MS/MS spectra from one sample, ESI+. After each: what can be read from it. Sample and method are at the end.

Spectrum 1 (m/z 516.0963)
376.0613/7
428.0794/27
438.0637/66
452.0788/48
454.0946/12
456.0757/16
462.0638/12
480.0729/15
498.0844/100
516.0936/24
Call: Losses from the precursor: H2O to 498.0844, 2 H2O to 480.0729, C2H4O2 to 456.0757, CH2O2 + H2O to 452.0788. Ranked ion formulas (unconfirmed): C24H22NO10S+, score 0.53. Under C24H22NO10S+: main product ions: 498.0844 C24H20NO9S+, 480.0729 C24H18NO8S+, 462.0638 C24H16NO7S+, 456.0757 C22H18NO8S+, 454.0946 C23H20NO7S+, 452.0788 C23H18NO7S+, 438.0637 C22H16NO7S+, 428.0794 C21H18NO7S+, 376.0613 C21H14NO4S+. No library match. It comes off at 37.0 min.

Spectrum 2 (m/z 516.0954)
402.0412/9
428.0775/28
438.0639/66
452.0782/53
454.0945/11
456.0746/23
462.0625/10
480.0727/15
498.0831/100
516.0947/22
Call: Losses from the precursor: H2O to 498.0831, 2 H2O to 480.0727, C2H4O2 to 456.0746, CH2O2 + H2O to 452.0782. Ranked ion formulas (unconfirmed): C24H22NO10S+, score 0.56. Under C24H22NO10S+: fragments: 498.0831 C24H20NO9S+, 480.0727 C24H18NO8S+, 462.0625 C24H16NO7S+, 456.0746 C22H18NO8S+, 454.0945 C23H20NO7S+, 452.0782 C23H18NO7S+, 438.0639 C22H16NO7S+, 402.0412 C22H12NO5S+. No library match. It comes off at 37.0 min.

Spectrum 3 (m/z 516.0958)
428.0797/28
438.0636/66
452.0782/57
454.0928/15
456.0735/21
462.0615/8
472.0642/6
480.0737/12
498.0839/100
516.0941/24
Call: Losses from the precursor: H2O to 498.0839, 2 H2O to 480.0737, C2H4O2 to 456.0735, CH2O2 + H2O to 452.0782. Ranked ion formulas (unconfirmed): C18H23NNaO15+, score 0.59; C13H27NO18P+, score 0.15; C24H22NO10S+, score 0.13. If right, neutral C18H23NO15, [M+Na]+. Under C18H23NNaO15+: peaks explained: 498.0839 C18H21NNaO14+, 454.0928 C17H21NNaO12+, 452.0782 C17H19NNaO12+. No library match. It comes off at 37.1 min.

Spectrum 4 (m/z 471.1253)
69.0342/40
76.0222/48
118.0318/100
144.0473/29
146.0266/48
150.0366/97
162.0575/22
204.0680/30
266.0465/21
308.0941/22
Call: C20H27N2O7S2+; most likely C20H26N2O7S2 as [M+H]+. No structure assigned. Estimated probability 0.80. It comes off at 37.1 min.
Peak assignments: m/z 69.0342 C4H5O+ | m/z 76.0222 C2H6NS+ | m/z 118.0318 C4H8NOS+ | m/z 144.0473 C6H10NOS+ | m/z 146.0266 C5H8NO2S+ | m/z 150.0366 C8H8NS+ | m/z 162.0575 C6H12NO2S+ | m/z 204.0680 C8H14NO3S+ | m/z 266.0465 C12H12NO4S+ | m/z 308.0941 C15H18NO4S+

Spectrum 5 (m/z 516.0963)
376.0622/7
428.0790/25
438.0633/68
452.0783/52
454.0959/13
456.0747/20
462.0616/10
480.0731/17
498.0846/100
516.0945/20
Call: Losses from the precursor: H2O to 498.0846, 2 H2O to 480.0731, C2H4O2 to 456.0747, CH2O2 + H2O to 452.0783. Ranked ion formulas (unconfirmed): C24H22NO10S+, score 0.57. Under C24H22NO10S+: main product ions: 498.0846 C24H20NO9S+, 480.0731 C24H18NO8S+, 462.0616 C24H16NO7S+, 456.0747 C22H18NO8S+, 454.0959 C23H20NO7S+, 452.0783 C23H18NO7S+, 438.0633 C22H16NO7S+, 428.0790 C21H18NO7S+, 376.0622 C21H14NO4S+. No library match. It comes off at 37.1 min.

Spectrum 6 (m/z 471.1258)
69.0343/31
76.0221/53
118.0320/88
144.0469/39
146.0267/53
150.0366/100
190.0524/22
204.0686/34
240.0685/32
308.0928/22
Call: C20H27N2O7S2+; most likely C20H26N2O7S2 as [M+H]+. No structure assigned. Estimated probability 0.80. It comes off at 37.1 min.
Peak assignments: m/z 69.0343 C4H5O+ | m/z 76.0221 C2H6NS+ | m/z 118.0320 C4H8NOS+ | m/z 144.0469 C6H10NOS+ | m/z 146.0267 C5H8NO2S+ | m/z 150.0366 C8H8NS+ | m/z 190.0524 C7H12NO3S+ | m/z 204.0686 C8H14NO3S+ | m/z 240.0685 C11H14NO3S+

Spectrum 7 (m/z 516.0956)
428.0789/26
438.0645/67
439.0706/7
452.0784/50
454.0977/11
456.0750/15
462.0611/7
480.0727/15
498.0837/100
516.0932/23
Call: Losses from the precursor: H2O to 498.0837, 2 H2O to 480.0727, C2H4O2 to 456.0750, CH2O2 + H2O to 452.0784. Ranked ion formulas (unconfirmed): C24H22NO10S+, score 0.18. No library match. It comes off at 37.1 min.

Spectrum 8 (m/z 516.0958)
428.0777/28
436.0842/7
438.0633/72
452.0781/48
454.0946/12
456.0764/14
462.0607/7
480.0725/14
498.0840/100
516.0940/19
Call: Losses from the precursor: H2O to 498.0840, 2 H2O to 480.0725, CH2O2 + H2O to 452.0781. Ranked ion formulas (unconfirmed): C18H23NNaO15+, score 0.69; C24H22NO10S+, score 0.16. If right, neutral C18H23NO15, [M+Na]+. Under C18H23NNaO15+: fragments: 498.0840 C18H21NNaO14+, 454.0946 C17H21NNaO12+, 452.0781 C17H19NNaO12+, 436.0842 C17H19NNaO11+, 428.0777 C15H19NNaO12+. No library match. It comes off at 37.2 min.

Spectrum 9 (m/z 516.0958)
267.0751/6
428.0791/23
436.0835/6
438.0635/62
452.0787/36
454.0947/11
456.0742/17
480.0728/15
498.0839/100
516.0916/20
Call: Losses from the precursor: H2O to 498.0839, 2 H2O to 480.0728, C2H4O2 to 456.0742, CH2O2 + H2O to 452.0787. Ranked ion formulas (unconfirmed): C24H22NO10S+, score 0.52. Under C24H22NO10S+: fragments: 498.0839 C24H20NO9S+, 480.0728 C24H18NO8S+, 456.0742 C22H18NO8S+, 454.0947 C23H20NO7S+, 452.0787 C23H18NO7S+, 438.0635 C22H16NO7S+, 436.0835 C23H18NO6S+, 428.0791 C21H18NO7S+. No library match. It comes off at 37.2 min.

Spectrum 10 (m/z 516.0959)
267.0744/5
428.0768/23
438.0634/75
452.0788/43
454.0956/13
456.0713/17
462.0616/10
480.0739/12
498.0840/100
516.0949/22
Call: Losses from the precursor: H2O to 498.0840, 2 H2O to 480.0739, 3 H2O to 462.0616, CH2O2 + H2O to 452.0788. Ranked ion formulas (unconfirmed): C18H23NNaO15+, score 0.69; C24H22NO10S+, score 0.15; C13H27NO18P+, score 0.10. If right, neutral C18H23NO15, [M+Na]+. Under C18H23NNaO15+: peaks explained: 498.0840 C18H21NNaO14+, 456.0713 C16H19NNaO13+, 454.0956 C17H21NNaO12+, 452.0788 C17H19NNaO12+, 428.0768 C15H19NNaO12+. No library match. It comes off at 37.2 min.

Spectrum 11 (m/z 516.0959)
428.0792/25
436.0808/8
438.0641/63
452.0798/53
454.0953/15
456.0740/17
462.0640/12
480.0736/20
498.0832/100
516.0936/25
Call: Losses from the precursor: H2O to 498.0832, 2 H2O to 480.0736, C2H4O2 to 456.0740, CH2O2 + H2O to 452.0798. Ranked ion formulas (unconfirmed): C18H23NNaO15+, score 0.76; C24H22NO10S+, score 0.15. If right, neutral C18H23NO15, [M+Na]+. Under C18H23NNaO15+: fragment formulas: 498.0832 C18H21NNaO14+, 454.0953 C17H21NNaO12+, 452.0798 C17H19NNaO12+. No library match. It comes off at 37.2 min.

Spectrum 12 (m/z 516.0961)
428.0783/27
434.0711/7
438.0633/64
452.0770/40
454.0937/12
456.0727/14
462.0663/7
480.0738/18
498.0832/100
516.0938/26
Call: Losses from the precursor: H2O to 498.0832, 2 H2O to 480.0738, C2H4O2 to 456.0727, CH2O2 + H2O to 452.0770. No confident formula. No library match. It comes off at 37.3 min.

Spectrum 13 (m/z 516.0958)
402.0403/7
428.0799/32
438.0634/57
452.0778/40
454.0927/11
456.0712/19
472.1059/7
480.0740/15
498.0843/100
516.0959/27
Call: Losses from the precursor: H2O to 498.0843, 2 H2O to 480.0740, C2H4O2 to 456.0712, CH2O2 + H2O to 452.0778. Ranked ion formulas (unconfirmed): C18H23NNaO15+, score 0.73; C13H27NO18P+, score 0.16; C24H22NO10S+, score 0.10. If right, neutral C18H23NO15, [M+Na]+. Under C18H23NNaO15+: fragments: 498.0843 C18H21NNaO14+, 472.1059 C17H23NNaO13+, 456.0712 C16H19NNaO13+, 454.0927 C17H21NNaO12+, 452.0778 C17H19NNaO12+. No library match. It comes off at 37.3 min.

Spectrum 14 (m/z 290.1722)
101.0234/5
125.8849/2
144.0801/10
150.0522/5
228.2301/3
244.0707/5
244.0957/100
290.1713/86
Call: Ion formula probably C15H25NNaO3+. This scan alone may not settle the call. Some main peaks are unassigned, so the spectrum may be mixed. It comes off at 37.3 min.

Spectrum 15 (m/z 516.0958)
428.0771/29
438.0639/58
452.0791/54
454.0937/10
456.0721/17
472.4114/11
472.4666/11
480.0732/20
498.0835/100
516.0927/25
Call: Losses from the precursor: H2O to 498.0835, 2 H2O to 480.0732, C2H4O2 to 456.0721, CH2O2 + H2O to 452.0791. Ranked ion formulas (unconfirmed): C24H22NO10S+, score 0.26. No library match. It comes off at 37.3 min.

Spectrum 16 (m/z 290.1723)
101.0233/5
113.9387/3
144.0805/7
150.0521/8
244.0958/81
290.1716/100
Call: Ion formula probably C15H25NNaO3+. This scan alone may not settle the call. It comes off at 37.3 min.

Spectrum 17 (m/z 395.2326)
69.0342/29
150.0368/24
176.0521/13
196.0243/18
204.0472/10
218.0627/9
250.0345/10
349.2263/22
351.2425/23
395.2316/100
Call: Composition C24H31N2O3+; not identified further. This scan alone may not settle the call. Estimated probability 0.94. It comes off at 37.3 min.
Peak assignments: m/z 69.0342 C4H5O+ | m/z 349.2263 C23H29N2O+ loss of CH2O2 | m/z 351.2425 C23H31N2O+ loss of CO2 | m/z 395.2316 precursor

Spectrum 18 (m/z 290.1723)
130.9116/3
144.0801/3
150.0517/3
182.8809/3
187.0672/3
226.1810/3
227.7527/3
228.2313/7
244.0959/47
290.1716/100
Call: Ion formula probably C15H25NNaO3+. This scan alone may not settle the call. It comes off at 37.3 min.

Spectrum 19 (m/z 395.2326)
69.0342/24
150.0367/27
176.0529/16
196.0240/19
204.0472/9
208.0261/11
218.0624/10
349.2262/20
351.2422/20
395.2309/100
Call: Composition C24H31N2O3+; not identified further. This scan alone may not settle the call. It comes off at 37.3 min.

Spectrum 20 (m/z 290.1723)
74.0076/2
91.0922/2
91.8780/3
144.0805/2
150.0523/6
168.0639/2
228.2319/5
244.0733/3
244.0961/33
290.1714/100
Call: Ion formula probably C15H25NNaO3+. This scan alone may not settle the call. It comes off at 37.4 min.

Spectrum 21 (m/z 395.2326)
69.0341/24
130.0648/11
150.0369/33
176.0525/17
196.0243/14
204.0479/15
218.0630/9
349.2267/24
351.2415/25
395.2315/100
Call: Ion formula probably C24H31N2O3+. Estimated probability 0.53. It comes off at 37.4 min.
Peak assignments: m/z 69.0341 C4H5O+ | m/z 130.0648 C9H8N+ | m/z 349.2267 C23H29N2O+ loss of CH2O2 | m/z 351.2415 C23H31N2O+ loss of CO2 | m/z 395.2315 precursor

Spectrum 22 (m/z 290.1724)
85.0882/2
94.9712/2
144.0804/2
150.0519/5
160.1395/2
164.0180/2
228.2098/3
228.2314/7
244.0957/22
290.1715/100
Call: Ion formula probably C15H25NNaO3+. This scan alone may not settle the call. It comes off at 37.4 min.

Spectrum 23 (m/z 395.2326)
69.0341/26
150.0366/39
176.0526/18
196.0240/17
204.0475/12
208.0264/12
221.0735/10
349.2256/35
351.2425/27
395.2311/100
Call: Composition C24H31N2O3+; not identified further. This scan alone may not settle the call. It comes off at 37.4 min.

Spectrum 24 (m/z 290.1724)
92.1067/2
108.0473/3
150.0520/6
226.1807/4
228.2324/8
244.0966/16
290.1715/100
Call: Ion formula probably C15H25NNaO3+. It comes off at 37.4 min.

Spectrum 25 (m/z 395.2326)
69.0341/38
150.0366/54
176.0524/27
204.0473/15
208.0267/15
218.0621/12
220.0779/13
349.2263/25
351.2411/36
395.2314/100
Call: Ion formula probably C24H31N2O3+. Estimated probability 0.53. It comes off at 37.4 min.
Peak assignments: m/z 69.0341 C4H5O+ | m/z 349.2263 C23H29N2O+ loss of CH2O2 | m/z 351.2411 C23H31N2O+ loss of CO2 | m/z 395.2314 precursor

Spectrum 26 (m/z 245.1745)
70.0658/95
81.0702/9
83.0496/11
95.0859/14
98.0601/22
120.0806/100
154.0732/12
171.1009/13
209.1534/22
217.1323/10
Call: Losses from the precursor: 2 H2O to 209.1534. Small ions: 120.0806 C8H10N+, 95.0859 C7H11+, 83.0496 C5H7O+, 81.0702 C6H9+, 70.0658 C4H8N+. Possible markers: 120.0806 (phenylalanine immonium), 70.0658 (proline immonium). No confident formula. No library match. It comes off at 37.4 min.

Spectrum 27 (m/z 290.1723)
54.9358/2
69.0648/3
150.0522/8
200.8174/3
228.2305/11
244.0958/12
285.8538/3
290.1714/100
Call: Ion formula probably C15H25NNaO3+. It comes off at 37.4 min.

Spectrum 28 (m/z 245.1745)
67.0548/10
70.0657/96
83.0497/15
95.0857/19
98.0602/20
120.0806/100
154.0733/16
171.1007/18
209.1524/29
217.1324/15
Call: Losses from the precursor: 2 H2O to 209.1524. Small ions: 120.0806 C8H10N+, 95.0857 C7H11+, 83.0497 C5H7O+, 70.0657 C4H8N+, 67.0548 C5H7+. Possible markers: 120.0806 (phenylalanine immonium), 70.0657 (proline immonium). No confident formula. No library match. It comes off at 37.4 min.

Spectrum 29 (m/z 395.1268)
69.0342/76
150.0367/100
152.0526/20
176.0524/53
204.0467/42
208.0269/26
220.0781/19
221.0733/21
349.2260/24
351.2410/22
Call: Small ions: 69.0342 C4H5O+. Ranked ion formulas (unconfirmed): C18H23N2O6S+, score 0.16. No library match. It comes off at 37.5 min.

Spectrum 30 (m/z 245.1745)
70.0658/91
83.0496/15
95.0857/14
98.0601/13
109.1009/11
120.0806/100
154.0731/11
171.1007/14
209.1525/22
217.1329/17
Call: Losses from the precursor: 2 H2O to 209.1525. Small ions: 120.0806 C8H10N+, 109.1009 C8H13+, 95.0857 C7H11+, 83.0496 C5H7O+, 70.0658 C4H8N+. Possible markers: 120.0806 (phenylalanine immonium), 70.0658 (proline immonium). No confident formula. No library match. It comes off at 37.5 min.

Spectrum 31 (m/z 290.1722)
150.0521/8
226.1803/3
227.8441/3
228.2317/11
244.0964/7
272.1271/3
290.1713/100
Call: Ion formula probably C15H25NNaO3+. It comes off at 37.5 min.

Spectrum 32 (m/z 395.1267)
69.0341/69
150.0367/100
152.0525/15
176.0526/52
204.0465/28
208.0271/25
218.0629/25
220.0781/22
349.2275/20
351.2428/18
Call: Small ions: 69.0341 C4H5O+. Ranked ion formulas (unconfirmed): C18H23N2O6S+, score 0.16. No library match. It comes off at 37.5 min.

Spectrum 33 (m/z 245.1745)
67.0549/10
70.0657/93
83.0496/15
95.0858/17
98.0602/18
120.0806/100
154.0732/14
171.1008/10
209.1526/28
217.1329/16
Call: Losses from the precursor: 2 H2O to 209.1526. Small ions: 120.0806 C8H10N+, 95.0858 C7H11+, 83.0496 C5H7O+, 70.0657 C4H8N+, 67.0549 C5H7+. Possible markers: 120.0806 (phenylalanine immonium), 70.0657 (proline immonium). No confident formula. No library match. It comes off at 37.5 min.

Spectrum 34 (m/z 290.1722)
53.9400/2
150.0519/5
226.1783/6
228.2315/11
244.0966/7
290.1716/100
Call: Ion formula probably C15H25NNaO3+. It comes off at 37.5 min.

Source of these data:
Organism: Streptomyces coelicolor
Instrument: Diones UltiMate 3000
Preparation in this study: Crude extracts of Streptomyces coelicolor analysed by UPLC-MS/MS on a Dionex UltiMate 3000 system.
Study: Streptomyces data August 2019
Tags: Streptomyces
Repository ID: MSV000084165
